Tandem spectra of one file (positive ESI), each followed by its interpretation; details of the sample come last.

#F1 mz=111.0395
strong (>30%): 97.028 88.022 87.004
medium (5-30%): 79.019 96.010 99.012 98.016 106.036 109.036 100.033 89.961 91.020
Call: Not annotated. Retention 5.0 min.

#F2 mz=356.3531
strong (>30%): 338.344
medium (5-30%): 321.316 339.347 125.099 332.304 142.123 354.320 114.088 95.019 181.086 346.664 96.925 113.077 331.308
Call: Composition C22H46NO2+; not identified further. Retention 7.3 min.

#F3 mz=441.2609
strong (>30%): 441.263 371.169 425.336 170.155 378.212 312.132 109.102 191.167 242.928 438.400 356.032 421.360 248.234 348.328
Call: Fragments with one fitting formula: 170.155 C10H20NO+, 109.102 C8H13+. Retention 7.6 min.

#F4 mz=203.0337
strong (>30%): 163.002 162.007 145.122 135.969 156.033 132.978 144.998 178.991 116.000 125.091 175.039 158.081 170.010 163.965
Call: Precursor loses CO to 175.039. Retention 2.5 min.

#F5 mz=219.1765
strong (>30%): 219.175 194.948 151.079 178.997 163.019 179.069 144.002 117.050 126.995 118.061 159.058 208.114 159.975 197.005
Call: Tentative composition C15H23O+. This scan alone may not settle the call. Much of the strong signal is not assigned to this ion. Retention 4.2 min.

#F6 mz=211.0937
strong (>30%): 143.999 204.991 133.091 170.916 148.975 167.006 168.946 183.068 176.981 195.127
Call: Composition C9H16NaO4+; not identified further. This ion alone may not settle the call. Much of the strong signal is not assigned to this ion. Retention 3.2 min.

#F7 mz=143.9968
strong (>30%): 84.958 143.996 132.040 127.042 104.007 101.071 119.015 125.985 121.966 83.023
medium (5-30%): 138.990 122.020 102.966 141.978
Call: Precursor loses H2O to 125.985. Retention 3.3 min.

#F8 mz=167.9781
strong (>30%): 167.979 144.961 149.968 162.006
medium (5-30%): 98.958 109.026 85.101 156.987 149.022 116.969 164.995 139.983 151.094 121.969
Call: Precursor loses H2O to 149.968, CO to 139.983. Retention 2.0 min.

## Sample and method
Acquired on: maXis
Run type: blank
Method: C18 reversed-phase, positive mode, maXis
Project: Skin of the Hadza - C18-LC-MS/MS Positive Polarity
Keywords: food, honey, plants, environment
